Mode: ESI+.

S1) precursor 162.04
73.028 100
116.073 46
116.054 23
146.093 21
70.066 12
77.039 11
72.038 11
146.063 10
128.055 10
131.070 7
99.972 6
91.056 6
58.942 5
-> By mass alone: 73.028 C3H5O2+. Elutes at 12.6 min.

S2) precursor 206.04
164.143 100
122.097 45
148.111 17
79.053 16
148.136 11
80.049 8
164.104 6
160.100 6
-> Reads as inorganic or metal-containing ion. A better scan would help confirm this. Elutes at 12.6 min.

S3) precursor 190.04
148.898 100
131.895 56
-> Reads as inorganic or metal-containing ion. A better scan would help confirm this. Elutes at 12.7 min.

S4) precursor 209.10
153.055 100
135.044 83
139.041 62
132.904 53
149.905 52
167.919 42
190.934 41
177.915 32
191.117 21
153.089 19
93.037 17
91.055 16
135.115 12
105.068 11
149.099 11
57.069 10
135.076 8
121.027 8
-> Reads as inorganic or metal-containing ion. A better scan would help confirm this. Elutes at 12.7 min.

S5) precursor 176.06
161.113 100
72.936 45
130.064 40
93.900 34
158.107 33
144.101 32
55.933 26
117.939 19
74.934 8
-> Reads as inorganic or metal-containing ion. A better scan would help confirm this. Elutes at 12.7 min.

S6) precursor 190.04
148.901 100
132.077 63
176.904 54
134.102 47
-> Reads as inorganic or metal-containing ion. A better scan would help confirm this. Elutes at 12.7 min.

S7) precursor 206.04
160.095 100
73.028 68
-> Reads as inorganic or metal-containing ion. A better scan would help confirm this. Elutes at 12.7 min.

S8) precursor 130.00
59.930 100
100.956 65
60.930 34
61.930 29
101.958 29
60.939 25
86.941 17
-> Reads as inorganic or metal-containing ion. Elutes at 12.8 min.

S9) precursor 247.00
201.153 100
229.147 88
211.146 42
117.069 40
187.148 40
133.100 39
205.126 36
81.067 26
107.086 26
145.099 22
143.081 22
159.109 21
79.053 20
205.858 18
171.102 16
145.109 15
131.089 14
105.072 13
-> No annotation. Elutes at 12.9 min.

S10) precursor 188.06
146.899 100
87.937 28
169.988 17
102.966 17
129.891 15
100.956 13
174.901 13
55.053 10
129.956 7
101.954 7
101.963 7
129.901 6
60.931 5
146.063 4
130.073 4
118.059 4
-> Reads as inorganic or metal-containing ion. A better scan would help confirm this. Elutes at 12.9 min.

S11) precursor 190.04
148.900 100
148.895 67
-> Reads as inorganic or metal-containing ion. A better scan would help confirm this. Elutes at 12.9 min.

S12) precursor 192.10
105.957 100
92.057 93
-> Reads as inorganic or metal-containing ion. A better scan would help confirm this. Elutes at 12.9 min.

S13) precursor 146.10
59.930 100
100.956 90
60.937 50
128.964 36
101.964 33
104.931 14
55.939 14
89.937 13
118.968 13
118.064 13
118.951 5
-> Reads as inorganic or metal-containing ion. Elutes at 12.9 min.

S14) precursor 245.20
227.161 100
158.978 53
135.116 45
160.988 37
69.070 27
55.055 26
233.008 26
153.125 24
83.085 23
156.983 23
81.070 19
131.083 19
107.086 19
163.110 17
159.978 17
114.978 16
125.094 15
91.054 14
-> Reads as inorganic or metal-containing ion. A better scan would help confirm this. Elutes at 12.9 min.

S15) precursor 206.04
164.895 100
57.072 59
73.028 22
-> Reads as siloxane background ion. A better scan would help confirm this. Elutes at 12.9 min.

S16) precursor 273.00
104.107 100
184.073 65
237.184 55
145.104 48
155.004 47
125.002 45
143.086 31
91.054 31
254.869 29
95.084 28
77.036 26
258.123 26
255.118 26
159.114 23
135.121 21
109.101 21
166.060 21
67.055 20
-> Reads as inorganic or metal-containing ion. A better scan would help confirm this. Elutes at 12.9 min.

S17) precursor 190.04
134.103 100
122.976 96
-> Reads as inorganic or metal-containing ion. A better scan would help confirm this. Elutes at 13.0 min.

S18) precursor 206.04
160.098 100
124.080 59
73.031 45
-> Reads as siloxane background ion. A better scan would help confirm this. Elutes at 13.0 min.

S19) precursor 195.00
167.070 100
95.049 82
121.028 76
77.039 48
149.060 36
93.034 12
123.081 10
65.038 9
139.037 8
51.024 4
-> No annotation. Elutes at 13.1 min.

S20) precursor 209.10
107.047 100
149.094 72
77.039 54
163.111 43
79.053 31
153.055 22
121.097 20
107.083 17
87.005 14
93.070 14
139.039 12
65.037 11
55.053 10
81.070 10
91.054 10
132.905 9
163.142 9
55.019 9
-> Reads as inorganic or metal-containing ion. A better scan would help confirm this. Elutes at 13.2 min.

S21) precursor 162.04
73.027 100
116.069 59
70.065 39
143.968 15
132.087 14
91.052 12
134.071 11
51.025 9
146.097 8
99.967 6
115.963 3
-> Unassigned. Elutes at 13.2 min.

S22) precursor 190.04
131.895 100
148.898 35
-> Reads as inorganic or metal-containing ion. A better scan would help confirm this. Elutes at 13.2 min.

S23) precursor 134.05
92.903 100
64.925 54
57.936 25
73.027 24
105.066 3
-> Reads as inorganic or metal-containing ion. Elutes at 13.2 min.

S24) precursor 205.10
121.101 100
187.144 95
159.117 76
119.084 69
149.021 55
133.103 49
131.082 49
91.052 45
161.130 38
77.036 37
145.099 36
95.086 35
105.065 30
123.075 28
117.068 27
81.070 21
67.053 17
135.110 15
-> By mass alone: 131.082 C5H11N2O2+, 95.086 C7H11+, 81.070 C6H9+. Elutes at 13.3 min.

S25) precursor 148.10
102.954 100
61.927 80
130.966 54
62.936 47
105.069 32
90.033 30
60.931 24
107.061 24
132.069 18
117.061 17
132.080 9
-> Reads as inorganic or metal-containing ion. A better scan would help confirm this. Elutes at 13.3 min.

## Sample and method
Source: Mus musculus
Acquired on: ABI Sciex 5600 TripleTOF
Preparation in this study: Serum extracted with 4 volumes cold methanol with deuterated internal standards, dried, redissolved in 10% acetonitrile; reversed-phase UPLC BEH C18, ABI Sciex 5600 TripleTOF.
Treatment: none (chow diet)
Genotype: Ahr heterozygous (Ahr+/-)
Material: serum
This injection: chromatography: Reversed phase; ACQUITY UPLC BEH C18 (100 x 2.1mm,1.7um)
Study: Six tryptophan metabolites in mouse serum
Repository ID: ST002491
